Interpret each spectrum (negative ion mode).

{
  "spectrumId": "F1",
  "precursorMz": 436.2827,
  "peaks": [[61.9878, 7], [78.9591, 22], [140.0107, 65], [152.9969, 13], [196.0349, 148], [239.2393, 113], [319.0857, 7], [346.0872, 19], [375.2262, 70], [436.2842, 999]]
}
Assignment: Composition C21H43NO6P-; not identified further. Class: Glycerophospholipids. RT 2.2 min. Energy setting: 30.
Peaks: 78.9591 O3P-; 140.0107 C2H7NO4P-; 152.9969 C3H6O5P-; 239.2393 C16H31O-; 375.2262 C19H36O5P- (loss of C2H7NO); 436.2842 C21H43NO6P- (precursor)

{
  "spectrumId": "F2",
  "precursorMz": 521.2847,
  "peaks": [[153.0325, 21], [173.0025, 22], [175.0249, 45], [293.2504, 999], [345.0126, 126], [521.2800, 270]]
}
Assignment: A weak lead: LPG 19:2, C25H47O9P, [M-H]-. A better scan would help confirm this. RT 2.1 min. Energy setting: 30.
Peaks: 175.0249 C6H7O6-; 293.2504 C19H33O2-

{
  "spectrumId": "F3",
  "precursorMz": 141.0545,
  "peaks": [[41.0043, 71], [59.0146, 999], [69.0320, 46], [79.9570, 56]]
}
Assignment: Ion C7H9O3-, likely [M-H]- of C7H10O3; structure open. RT 2.2 min. Energy setting: 30.
Peaks: 41.0043 C2HO-; 59.0146 C2H3O2- (loss of C5H6O)

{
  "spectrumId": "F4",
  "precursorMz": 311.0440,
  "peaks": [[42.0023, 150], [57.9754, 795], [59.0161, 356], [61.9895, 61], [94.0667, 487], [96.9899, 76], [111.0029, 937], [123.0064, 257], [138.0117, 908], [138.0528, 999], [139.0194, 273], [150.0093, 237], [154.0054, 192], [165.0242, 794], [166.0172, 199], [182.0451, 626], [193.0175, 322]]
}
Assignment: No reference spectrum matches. Candidate ion formulas, none certain: C11H11N4O5S- (88% of fragment height). Low-mass fragments fit 94.0667 C6H8N-. RT 2.1 min. Energy setting: 30.

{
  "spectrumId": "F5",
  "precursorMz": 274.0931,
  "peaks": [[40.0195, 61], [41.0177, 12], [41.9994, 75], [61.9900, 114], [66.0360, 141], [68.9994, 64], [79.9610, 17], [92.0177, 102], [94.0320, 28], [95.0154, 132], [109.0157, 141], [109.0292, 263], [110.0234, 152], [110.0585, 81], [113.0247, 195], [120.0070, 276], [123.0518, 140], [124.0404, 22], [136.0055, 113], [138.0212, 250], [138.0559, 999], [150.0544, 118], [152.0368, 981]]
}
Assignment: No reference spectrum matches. No formula scored well. Low-mass fragments fit 113.0247 C5H5O3-, 66.0360 C4H4N-, 40.0195 C2H2N-. RT 2.1 min. Energy setting: 30.

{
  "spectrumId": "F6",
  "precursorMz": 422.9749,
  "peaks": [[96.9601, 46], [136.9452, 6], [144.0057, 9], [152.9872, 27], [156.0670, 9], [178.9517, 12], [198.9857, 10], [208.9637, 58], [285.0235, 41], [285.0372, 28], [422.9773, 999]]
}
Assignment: Likely inorganic or metal-containing ion. RT 2.1 min. Energy setting: 30.

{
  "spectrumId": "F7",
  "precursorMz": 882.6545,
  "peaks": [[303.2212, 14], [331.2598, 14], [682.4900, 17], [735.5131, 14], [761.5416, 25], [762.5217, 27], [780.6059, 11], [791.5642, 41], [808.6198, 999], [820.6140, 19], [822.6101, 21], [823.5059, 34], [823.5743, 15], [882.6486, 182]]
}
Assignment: Ion C50H93NO9P-, likely [M+CH3COO]- of C48H90NO7P; structure open. Class: Glycerophospholipids. A better scan would help confirm this. RT 2.2 min. Energy setting: 30.
Peaks: 808.6198 C47H87NO7P- (loss of C3H6O2); 882.6486 C50H93NO9P- (precursor)

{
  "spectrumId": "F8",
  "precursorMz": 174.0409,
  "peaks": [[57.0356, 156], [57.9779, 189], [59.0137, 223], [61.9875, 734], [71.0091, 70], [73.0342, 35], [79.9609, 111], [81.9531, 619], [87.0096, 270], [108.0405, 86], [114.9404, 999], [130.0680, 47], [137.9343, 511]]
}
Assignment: Ion formula probably C6H8NO5-. Much of the strong signal is not assigned to this ion. The spectrum may be mixed. RT 2.2 min. Energy setting: 30.

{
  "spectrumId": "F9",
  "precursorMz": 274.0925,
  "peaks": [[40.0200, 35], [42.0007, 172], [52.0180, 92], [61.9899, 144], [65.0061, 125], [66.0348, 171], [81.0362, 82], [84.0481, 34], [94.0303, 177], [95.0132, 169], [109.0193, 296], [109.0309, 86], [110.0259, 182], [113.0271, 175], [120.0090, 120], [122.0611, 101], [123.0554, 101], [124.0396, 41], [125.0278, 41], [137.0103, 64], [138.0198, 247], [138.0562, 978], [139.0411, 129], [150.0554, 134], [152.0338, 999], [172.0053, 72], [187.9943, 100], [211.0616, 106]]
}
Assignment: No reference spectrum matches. Candidate ion formulas, none certain: C11H16NO7- (77% of fragment height). If C11H16NO7-: peaks explained: 211.0616 C10H11O5-, 152.0338 C7H6NO3-, 150.0554 C8H8NO2-, 139.0411 C7H7O3-, 138.0562 C7H8NO2-, 138.0198 C6H4NO3-, 137.0103 C3H5O6-, 124.0396 C6H6NO2-, 122.0611 C7H8NO-, 110.0259 C5H4NO2-, 95.0132 C5H3O2-, 94.0303 C5H4NO-, 66.0348 C4H4N-, 52.0180 C3H2N-. Precursor loses C6H12O6 to 94.0303. RT 2.1 min. Energy setting: 30.

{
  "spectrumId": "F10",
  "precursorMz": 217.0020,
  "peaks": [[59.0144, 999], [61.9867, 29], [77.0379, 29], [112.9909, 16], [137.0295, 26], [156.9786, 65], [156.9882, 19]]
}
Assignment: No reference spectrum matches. Candidate ion formulas, none certain: C4H11O6P2- (64% of fragment height); C6H6N2O5P- (71% of fragment height). Low-mass fragments fit 59.0144 C2H3O2-. RT 2.1 min. Energy setting: 30.

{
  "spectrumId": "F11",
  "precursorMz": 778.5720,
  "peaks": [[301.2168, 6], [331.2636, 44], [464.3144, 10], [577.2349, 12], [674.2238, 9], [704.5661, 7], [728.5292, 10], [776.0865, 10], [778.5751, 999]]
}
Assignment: Ion C45H81NO7P-, likely [M-H]- of C45H82NO7P; structure open. Class: Glycerophospholipids. A better scan would help confirm this. RT 2.2 min. Energy setting: 30.
Peaks: 301.2168 C20H29O2-; 331.2636 C22H35O2-; 464.3144 C23H47NO6P-; 778.5751 C45H81NO7P- (precursor)

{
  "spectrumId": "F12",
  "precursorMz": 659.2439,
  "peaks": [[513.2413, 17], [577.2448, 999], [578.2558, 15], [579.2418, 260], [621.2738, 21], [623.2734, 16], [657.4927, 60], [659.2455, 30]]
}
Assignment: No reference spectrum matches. Candidate ion formulas, none certain: C37H39O11- (77% of fragment height). RT 2.2 min. Energy setting: 30.

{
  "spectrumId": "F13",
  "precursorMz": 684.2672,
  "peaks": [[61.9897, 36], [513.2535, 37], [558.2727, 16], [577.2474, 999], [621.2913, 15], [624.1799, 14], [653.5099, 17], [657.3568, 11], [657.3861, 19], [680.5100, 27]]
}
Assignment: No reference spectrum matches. Candidate ion formulas, none certain: C35H42NO13- (71% of fragment height); C36H46NO8S2- (77% of fragment height). The first would be C35H43NO13 as [M-H]-. RT 2.1 min. Energy setting: 30.

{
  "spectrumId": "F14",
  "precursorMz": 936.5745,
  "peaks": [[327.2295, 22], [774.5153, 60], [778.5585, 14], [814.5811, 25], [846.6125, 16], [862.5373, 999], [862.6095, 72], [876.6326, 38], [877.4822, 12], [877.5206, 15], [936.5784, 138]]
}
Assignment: Probably PC 44:12, C52H80NO8P, as [M+CH3COO]-. RT 2.2 min. Energy setting: 30.

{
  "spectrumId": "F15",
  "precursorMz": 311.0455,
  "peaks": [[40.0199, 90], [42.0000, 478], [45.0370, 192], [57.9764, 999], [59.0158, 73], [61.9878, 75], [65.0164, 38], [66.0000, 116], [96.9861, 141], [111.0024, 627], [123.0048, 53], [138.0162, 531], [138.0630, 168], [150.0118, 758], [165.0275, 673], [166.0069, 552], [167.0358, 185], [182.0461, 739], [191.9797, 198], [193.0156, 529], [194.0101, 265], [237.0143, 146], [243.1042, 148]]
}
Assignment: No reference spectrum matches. Candidate ion formulas, none certain: C11H11N4O5S- (83% of fragment height). The first would be C11H12N4O5S as [M-H]-. If C11H11N4O5S-: peaks explained: 182.0461 C8H8NO4-, 166.0069 C6H4N3OS-, 150.0118 C6H4N3S-, 111.0024 C4H3N2S-, 96.9861 C3HN2S-, 57.9764 CNS-, 42.0000 CNO-, 40.0199 C2H2N-. RT 2.2 min. Energy setting: 30.

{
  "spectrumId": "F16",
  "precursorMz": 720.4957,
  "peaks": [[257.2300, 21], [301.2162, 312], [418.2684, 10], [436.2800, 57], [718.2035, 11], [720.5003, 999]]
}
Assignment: A weak lead: PE O-36:6, C41H72NO7P, [M-H]-. RT 2.1 min. Energy setting: 30.
Peaks: 301.2162 C20H29O2-; 436.2800 C21H43NO6P-; 720.5003 C41H71NO7P- (precursor)

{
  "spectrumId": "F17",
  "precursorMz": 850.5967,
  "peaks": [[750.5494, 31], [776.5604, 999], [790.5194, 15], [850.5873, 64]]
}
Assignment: Composition C48H85NO9P-; not identified further. Class: Glycerophospholipids. A better scan would help confirm this. RT 2.2 min. Energy setting: 30.

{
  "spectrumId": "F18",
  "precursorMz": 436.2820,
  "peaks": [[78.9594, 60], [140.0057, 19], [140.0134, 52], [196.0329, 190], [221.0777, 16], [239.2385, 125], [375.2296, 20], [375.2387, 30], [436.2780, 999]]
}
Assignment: Composition C21H43NO6P-; not identified further. A better scan would help confirm this. RT 2.1 min. Energy setting: 30.

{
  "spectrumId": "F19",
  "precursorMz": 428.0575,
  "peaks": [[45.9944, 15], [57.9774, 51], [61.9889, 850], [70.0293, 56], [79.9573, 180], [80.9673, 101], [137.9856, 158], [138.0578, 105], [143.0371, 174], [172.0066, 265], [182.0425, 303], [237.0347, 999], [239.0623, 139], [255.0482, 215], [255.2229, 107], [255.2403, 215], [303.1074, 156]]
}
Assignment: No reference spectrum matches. Candidate ion formulas, none certain: C18H19ClNO7S- (82% of fragment height); C16H18N3O7S2- (82% of fragment height). Low-mass fragments fit 70.0293 C3H4NO-. The spectrum may be mixed. RT 2.1 min. Energy setting: 30.

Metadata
Instrument: ABI Sciex 6600 TripleTOF
Run type: pooled QC
Method: HILIC, negative mode
Sample metadata: sample source: holobiont; material: Holobiont; chromatography: HILIC; ACQUITY UPLC BEH Amide (100 x 2.1mm,1.7um)
Data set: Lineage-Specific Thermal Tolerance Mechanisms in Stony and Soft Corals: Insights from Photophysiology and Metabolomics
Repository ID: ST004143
